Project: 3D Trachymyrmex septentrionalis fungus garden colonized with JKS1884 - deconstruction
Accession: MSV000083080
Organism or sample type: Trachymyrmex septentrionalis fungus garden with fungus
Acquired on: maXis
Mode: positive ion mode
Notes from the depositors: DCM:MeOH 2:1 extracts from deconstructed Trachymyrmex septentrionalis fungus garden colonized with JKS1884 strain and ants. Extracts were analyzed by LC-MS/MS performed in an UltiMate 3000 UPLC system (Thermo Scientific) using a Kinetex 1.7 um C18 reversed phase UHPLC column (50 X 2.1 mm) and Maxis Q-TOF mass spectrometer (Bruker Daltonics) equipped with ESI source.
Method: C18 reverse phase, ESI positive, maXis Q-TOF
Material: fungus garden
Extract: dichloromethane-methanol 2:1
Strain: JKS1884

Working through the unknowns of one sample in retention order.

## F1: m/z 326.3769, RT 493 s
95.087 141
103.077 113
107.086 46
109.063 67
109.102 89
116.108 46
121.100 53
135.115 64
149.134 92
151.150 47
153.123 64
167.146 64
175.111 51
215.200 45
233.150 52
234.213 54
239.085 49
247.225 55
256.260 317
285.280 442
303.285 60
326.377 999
Best ion formula, uncertain: C22H48N+. This scan alone may not settle the call.

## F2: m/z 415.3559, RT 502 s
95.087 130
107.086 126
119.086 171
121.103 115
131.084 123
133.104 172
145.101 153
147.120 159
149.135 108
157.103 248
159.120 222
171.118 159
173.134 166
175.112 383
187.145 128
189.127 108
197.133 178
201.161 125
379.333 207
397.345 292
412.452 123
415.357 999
Ion formula C28H47O2+; adduct and structure open.

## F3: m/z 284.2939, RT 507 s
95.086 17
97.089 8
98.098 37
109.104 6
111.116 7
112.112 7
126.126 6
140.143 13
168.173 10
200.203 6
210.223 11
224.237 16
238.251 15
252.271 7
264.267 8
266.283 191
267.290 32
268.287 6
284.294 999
Best ion formula, uncertain: C18H38NO+. This scan alone may not settle the call.

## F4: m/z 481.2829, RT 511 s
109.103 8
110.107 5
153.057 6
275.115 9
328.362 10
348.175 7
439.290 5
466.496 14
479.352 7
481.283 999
Ion formula C28H43NaO3P+; adduct and structure open. Another ion of the same compound would help confirm this.

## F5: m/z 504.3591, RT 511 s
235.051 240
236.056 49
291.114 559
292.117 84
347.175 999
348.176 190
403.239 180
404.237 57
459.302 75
Best ion formula, uncertain: C30H51NO3P+. This scan alone may not settle the call.

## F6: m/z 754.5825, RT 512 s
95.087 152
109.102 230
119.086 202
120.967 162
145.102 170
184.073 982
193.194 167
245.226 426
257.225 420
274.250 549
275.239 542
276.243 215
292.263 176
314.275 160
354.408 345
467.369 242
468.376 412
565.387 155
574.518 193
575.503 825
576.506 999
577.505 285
By mass alone: 119.086 C9H11+, 109.102 C8H13+.

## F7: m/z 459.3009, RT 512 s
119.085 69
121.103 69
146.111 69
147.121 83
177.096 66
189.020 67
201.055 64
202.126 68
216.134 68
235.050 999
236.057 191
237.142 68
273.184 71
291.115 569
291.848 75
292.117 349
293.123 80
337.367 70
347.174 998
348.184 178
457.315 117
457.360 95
By mass alone: 119.085 C9H11+.

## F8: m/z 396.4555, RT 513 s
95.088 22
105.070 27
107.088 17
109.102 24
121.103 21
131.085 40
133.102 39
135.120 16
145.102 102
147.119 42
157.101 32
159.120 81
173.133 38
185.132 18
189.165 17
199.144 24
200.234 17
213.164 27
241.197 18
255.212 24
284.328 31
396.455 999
By mass alone: 173.133 C13H17+, 157.101 C12H13+, 145.102 C11H13+, 133.102 C10H13+, 131.085 C10H11+, 109.102 C8H13+, 105.070 C8H9+.

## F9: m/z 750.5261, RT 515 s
109.103 92
120.969 317 C2H2O4P+
121.103 121
133.101 126 C10H13+
219.000 100
239.240 147
313.272 266
352.151 123
467.370 280
479.372 90 C29H51O5+
523.333 153
525.359 157
526.358 143
565.394 90
575.504 999 C37H67O4+
576.501 423 C36H66NO4+
619.473 142 C34H68O7P+
620.482 106 C37H67NO4P+
623.335 141
635.468 293
636.470 169
653.481 96
Best ion formula, uncertain: C39H77NO10P+. Likely class: Glycerophospholipids. Confidence 0.81.

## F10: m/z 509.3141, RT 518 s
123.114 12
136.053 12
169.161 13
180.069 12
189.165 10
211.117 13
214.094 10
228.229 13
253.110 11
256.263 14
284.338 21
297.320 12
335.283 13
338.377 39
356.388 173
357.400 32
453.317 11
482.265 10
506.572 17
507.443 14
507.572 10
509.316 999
Best ion formula, uncertain: C30H47NaO3P+. Another ion of the same compound would help confirm this.

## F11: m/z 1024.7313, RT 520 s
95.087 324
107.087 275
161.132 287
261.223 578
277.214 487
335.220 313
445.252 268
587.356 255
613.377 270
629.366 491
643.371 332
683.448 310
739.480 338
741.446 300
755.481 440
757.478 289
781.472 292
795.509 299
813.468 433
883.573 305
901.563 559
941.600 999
By mass alone: 161.132 C12H17+.

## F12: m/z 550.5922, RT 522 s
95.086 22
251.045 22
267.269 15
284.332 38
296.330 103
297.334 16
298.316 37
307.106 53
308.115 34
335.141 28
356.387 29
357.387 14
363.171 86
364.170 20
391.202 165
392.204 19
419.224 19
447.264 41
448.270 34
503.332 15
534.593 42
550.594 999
Best ion formula, uncertain: C37H76NO+. This scan alone may not settle the call.

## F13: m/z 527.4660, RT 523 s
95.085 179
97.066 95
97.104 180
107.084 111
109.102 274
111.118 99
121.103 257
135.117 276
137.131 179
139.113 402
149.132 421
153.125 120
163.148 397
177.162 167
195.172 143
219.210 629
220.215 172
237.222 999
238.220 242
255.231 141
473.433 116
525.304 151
By mass alone: 163.148 C12H19+, 135.117 C10H15+, 109.102 C8H13+.

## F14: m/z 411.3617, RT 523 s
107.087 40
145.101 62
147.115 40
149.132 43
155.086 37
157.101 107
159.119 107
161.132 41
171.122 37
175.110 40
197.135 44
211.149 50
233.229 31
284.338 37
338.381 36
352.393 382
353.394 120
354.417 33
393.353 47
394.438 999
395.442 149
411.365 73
Best ion formula, uncertain: C29H47O+. Another ion of the same compound would help confirm this. Some main peaks are unassigned, so the spectrum may be mixed.

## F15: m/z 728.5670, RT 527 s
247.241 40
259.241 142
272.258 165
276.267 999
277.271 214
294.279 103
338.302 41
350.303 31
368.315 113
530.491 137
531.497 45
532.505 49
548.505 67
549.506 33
Ion formula C41H78NO9+; adduct and structure open. This scan alone may not settle the call.
